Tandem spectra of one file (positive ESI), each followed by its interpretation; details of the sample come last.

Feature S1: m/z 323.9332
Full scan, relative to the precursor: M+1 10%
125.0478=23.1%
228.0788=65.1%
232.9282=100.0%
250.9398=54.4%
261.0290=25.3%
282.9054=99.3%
Likely inorganic or metal-containing ion. A better scan would help confirm this. Eluted at 23.7 min. CE 25.

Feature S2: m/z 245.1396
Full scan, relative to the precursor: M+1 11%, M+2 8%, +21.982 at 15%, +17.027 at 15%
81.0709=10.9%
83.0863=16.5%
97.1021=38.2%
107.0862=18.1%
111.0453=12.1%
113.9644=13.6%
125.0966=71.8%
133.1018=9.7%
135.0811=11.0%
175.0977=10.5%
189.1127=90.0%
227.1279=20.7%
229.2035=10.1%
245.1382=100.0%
Mass differences fit C6H10O5 to 83.0863. Low-mass fragments fit 111.0453 C6H7O2+, 107.0862 C8H11+, 97.1021 C7H13+, 83.0863 C6H11+, 81.0709 C6H9+. No confident formula. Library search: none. Eluted at 23.8 min. CE 25.

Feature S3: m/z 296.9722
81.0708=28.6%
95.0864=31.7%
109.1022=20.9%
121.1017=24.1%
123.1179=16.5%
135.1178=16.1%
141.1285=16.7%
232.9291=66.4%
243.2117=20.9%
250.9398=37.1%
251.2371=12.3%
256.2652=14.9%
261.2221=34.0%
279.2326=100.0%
Low-mass fragments fit 95.0864 C7H11+, 81.0708 C6H9+. No confident formula. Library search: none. The spectrum may be mixed. Eluted at 23.7 min. CE 25.

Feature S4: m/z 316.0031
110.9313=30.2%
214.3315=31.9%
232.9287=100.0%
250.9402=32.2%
Likely inorganic or metal-containing ion. The spectrum may be mixed. Eluted at 23.9 min. CE 25.

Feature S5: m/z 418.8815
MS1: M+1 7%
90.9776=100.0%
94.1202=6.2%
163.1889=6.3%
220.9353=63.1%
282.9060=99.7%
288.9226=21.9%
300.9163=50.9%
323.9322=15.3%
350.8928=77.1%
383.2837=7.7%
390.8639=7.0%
Likely inorganic or metal-containing ion. Eluted at 23.6 min. CE 25.

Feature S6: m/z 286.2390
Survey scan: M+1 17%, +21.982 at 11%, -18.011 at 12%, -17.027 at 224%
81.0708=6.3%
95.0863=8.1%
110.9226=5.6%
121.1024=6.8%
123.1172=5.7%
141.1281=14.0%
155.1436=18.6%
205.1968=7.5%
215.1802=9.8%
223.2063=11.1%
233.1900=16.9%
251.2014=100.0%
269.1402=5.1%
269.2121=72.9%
C16H32NO3+; most likely C16H28O3 as [M+NH4]+. No structure assigned. Eluted at 23.7 min. CE 25.

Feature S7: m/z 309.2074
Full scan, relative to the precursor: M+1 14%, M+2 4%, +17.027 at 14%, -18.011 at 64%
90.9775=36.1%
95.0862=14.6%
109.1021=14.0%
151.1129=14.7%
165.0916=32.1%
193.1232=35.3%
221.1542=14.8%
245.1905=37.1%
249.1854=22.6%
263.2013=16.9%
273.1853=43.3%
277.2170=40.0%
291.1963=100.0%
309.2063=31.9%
Ion formula C18H29O4+; adduct and structure open. This ion alone may not settle the call. Eluted at 23.8 min. CE 25.

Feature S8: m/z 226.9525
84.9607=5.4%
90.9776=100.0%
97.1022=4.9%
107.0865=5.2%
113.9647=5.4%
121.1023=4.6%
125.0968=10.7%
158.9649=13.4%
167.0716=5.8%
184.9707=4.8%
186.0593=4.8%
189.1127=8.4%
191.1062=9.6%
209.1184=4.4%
No confident formula. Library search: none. The spectrum may be mixed. Eluted at 23.8 min. CE 25.

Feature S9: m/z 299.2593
81.0708=87.1% = C6H9+
83.0862=60.9% = C6H11+
95.0864=100.0% = C7H11+
97.1022=86.7% = C7H13+
109.1023=73.2% = C8H13+
111.1174=50.9% = C8H15+
121.1016=37.4% = C9H13+
123.1172=36.5% = C9H15+
133.1016=40.9% = C10H13+
155.1436=36.3% = C10H19O+
164.9216=41.3%
245.2266=61.1%
257.1747=48.5%
263.2361=38.6%
C18H35O3+; most likely C18H34O3 as [M+H]+. No structure assigned. The spectrum may be mixed. Eluted at 23.6 min. CE 25.
Candidates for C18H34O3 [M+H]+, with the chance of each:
FA 18:1+1O, CCCCCCCCC1OC1CCCCCCCC(=O)O: 0.07
10-Oxooctadecanoic acid, CCCCCCCCC(=O)CCCCCCCCC(=O)O: 0.05
12-Oxooctadecanoic acid, CCCCCCC(=O)CCCCCCCCCCC(=O)O: 0.04
none of these: 0.84

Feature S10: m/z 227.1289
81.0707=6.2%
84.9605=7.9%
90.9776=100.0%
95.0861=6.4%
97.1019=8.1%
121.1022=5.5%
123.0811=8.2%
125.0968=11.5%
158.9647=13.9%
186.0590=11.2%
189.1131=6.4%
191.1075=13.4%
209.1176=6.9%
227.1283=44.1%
Tentative composition C12H19O4+. Possibly formed in the source. Some main peaks are unassigned, so the spectrum may be mixed. The spectrum may be mixed. Eluted at 23.8 min. CE 25.

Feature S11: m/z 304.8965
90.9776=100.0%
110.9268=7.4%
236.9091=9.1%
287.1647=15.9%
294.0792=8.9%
Likely inorganic or metal-containing ion. A better scan would help confirm this. Eluted at 23.8 min. CE 25.

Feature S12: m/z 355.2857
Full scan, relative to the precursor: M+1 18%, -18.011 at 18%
81.0707=27.6% = C6H9+
83.0866=18.9% = C6H11+
95.0863=29.0% = C7H11+
97.1019=25.4% = C7H13+
109.1023=19.9% = C8H13+
121.1024=11.1% = C9H13+
123.1179=19.9% = C9H15+
135.1176=9.7% = C10H15+
245.2282=13.7% = C18H29+
263.2397=14.7% = C18H31O+
299.2601=14.1% = C18H35O3+
308.9010=37.4%
331.9178=12.2%
355.2875=100.0% = C21H39O4+ precursor
Ion formula C21H39O4+; adduct and structure open. Eluted at 23.8 min. CE 25.

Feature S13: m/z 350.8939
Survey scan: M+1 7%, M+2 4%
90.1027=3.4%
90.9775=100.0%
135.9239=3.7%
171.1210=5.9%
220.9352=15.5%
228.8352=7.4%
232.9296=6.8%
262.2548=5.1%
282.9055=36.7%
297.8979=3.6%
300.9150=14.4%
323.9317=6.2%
Likely inorganic or metal-containing ion. Eluted at 23.8 min. CE 25.

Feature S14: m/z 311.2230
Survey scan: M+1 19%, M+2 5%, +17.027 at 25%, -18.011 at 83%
81.0709=37.0% = C6H9+
83.0865=18.1% = C6H11+
95.0865=51.4% = C7H11+
109.1020=30.5% = C8H13+
121.1020=24.9% = C9H13+
123.1178=22.8% = C9H15+
135.1171=25.3% = C10H15+
164.9218=43.1%
247.2054=27.3%
265.2146=18.2%
275.2011=91.1%
279.2350=37.0%
293.2112=100.0%
311.2218=25.1% = C18H31O4+ precursor
Ion formula C18H31O4+; adduct and structure open. Eluted at 23.6 min. CE 25.

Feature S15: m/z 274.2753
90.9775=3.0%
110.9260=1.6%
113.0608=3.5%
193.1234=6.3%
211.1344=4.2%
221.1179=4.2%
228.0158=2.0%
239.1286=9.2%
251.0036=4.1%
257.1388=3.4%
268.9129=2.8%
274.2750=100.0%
Tentative composition C16H36NO2+. The spectrum may be mixed. Eluted at 23.8 min. CE 25.

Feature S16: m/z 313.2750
81.0708=20.6% = C6H9+
83.0865=17.1% = C6H11+
85.1020=13.0% = C6H13+
90.9776=14.8%
95.0866=24.7% = C7H11+
97.1022=16.7% = C7H13+
109.1022=23.4% = C8H13+
111.1177=10.3% = C8H15+
123.1175=14.5% = C9H15+
248.9014=12.8%
271.2279=38.3%
277.2160=29.8%
295.2279=41.6%
313.2747=100.0% = C19H37O3+ precursor
Ion formula C19H37O3+; adduct and structure open. Possibly formed in the source. The spectrum may be mixed. Eluted at 23.6 min. CE 25.

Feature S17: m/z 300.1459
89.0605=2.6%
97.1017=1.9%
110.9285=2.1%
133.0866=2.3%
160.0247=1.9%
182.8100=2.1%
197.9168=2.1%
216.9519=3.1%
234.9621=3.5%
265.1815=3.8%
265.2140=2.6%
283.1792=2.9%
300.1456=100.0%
Tentative composition C14H22NO6+. This spectrum alone may not be enough to confirm it. The spectrum may be mixed. Eluted at 23.7 min. CE 25.

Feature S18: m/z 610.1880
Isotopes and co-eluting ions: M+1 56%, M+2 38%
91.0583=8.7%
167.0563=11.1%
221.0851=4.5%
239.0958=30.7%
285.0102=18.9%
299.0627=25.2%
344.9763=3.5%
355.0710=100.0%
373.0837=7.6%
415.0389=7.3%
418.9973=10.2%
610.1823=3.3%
Likely siloxane background ion. Eluted at 23.7 min. CE 25.

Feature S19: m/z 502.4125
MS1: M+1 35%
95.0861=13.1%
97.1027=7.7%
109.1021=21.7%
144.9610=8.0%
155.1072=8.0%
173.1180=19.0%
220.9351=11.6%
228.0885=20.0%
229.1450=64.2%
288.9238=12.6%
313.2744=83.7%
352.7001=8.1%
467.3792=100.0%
Ion formula C28H56NO6+; adduct and structure open. Eluted at 23.6 min. CE 25.

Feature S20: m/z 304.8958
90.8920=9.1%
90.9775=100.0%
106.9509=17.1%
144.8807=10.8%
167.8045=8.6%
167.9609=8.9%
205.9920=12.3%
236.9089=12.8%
Likely inorganic or metal-containing ion. A better scan would help confirm this. Eluted at 23.5 min. CE 25.

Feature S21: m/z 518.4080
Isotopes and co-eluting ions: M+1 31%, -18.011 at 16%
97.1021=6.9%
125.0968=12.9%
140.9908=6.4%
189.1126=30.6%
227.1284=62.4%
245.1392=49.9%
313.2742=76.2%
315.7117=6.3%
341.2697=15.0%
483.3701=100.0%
Ion formula C28H56NO7+; adduct and structure open. A better scan would help confirm this. Eluted at 23.6 min. CE 25.

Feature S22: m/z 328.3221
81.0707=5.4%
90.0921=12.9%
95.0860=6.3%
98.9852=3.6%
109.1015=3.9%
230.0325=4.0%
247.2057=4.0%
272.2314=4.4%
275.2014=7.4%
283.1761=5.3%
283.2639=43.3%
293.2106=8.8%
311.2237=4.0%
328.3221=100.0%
Ion formula C20H42NO2+; adduct and structure open. A better scan would help confirm this. The spectrum may be mixed. Eluted at 23.8 min. CE 25.

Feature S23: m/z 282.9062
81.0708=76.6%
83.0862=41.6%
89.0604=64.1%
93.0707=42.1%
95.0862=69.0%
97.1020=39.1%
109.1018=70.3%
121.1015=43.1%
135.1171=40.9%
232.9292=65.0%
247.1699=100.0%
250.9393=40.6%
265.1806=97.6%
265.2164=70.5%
Low-mass fragments fit 81.0708 C6H9+. No confident formula. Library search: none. The spectrum may be mixed. Eluted at 23.6 min. CE 25.

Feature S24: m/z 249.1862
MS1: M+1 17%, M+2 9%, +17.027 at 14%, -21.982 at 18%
81.0706=19.0% = C6H9+
93.0705=14.1% = C7H9+
95.0862=17.9% = C7H11+
107.0862=14.7% = C8H11+
109.1019=12.9% = C8H13+
121.1017=19.4% = C9H13+
133.1020=17.7% = C10H13+
135.1177=12.4% = C10H15+
203.1810=14.4% = C15H23+
213.1634=12.6%
221.1906=25.7%
231.1768=11.7% = C16H23O+
231.2116=17.9%
249.1862=100.0% = C16H25O2+ precursor
Ion formula C16H25O2+; adduct and structure open. Eluted at 23.8 min. CE 25.

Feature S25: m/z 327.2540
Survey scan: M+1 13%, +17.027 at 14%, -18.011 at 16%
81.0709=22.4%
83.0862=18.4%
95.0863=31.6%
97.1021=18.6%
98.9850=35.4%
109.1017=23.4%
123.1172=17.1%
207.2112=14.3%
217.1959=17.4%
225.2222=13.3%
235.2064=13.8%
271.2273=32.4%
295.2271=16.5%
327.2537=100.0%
Low-mass fragments fit 109.1017 C8H13+, 97.1021 C7H13+, 95.0863 C7H11+, 83.0862 C6H11+, 81.0709 C6H9+. No confident formula. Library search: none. Eluted at 23.5 min. CE 25.

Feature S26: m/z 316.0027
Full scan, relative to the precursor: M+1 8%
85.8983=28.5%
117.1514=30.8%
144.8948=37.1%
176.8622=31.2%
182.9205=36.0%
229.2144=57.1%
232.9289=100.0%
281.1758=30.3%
Likely inorganic or metal-containing ion. Eluted at 23.5 min. CE 25.

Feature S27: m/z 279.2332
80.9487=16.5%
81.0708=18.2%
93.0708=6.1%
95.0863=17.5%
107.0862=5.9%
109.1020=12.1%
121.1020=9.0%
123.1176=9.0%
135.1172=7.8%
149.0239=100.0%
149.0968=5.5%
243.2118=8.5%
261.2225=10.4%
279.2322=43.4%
Ion formula C18H31O2+; adduct and structure open. The spectrum may be mixed. Eluted at 23.8 min. CE 25.

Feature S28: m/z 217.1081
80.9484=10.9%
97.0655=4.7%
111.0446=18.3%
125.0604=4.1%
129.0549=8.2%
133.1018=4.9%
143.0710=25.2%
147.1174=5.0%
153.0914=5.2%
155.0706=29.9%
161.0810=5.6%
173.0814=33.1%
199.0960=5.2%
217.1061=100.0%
Low-mass fragments fit 147.1174 C11H15+, 125.0604 C7H9O2+, 111.0446 C6H7O2+, 97.0655 C6H9O+. No confident formula. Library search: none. The spectrum may be mixed. Eluted at 23.5 min. CE 25.

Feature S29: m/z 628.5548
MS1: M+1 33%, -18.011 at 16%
83.0861=14.3% = C6H11+
95.0864=14.1% = C7H11+
110.9340=12.1%
230.0247=16.8%
313.2751=100.0% = C19H37O3+
337.2756=15.8% = C21H37O3+
341.2690=15.8%
355.0718=15.4%
355.2117=26.9%
355.2883=57.4% = C21H39O4+
383.3183=18.3% = C23H43O4+
575.5048=37.1%
593.5150=42.3%
611.4337=11.6%
C37H74NO6+; most likely C37H70O6 as [M+NH4]+. No structure assigned. Class: Glycerolipids. A better scan would help confirm this. Eluted at 23.5 min. CE 25.

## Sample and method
Sample origin: Mus musculus
Instrument: Thermo Q Exactive Plus Orbitrap
Treatment: normal diet
Genotype: LBP overexpression knock-in (LBP KI/KI)
Method: positive mode, reversed phase C18
Time: 16 weeks
Material: liver
Sample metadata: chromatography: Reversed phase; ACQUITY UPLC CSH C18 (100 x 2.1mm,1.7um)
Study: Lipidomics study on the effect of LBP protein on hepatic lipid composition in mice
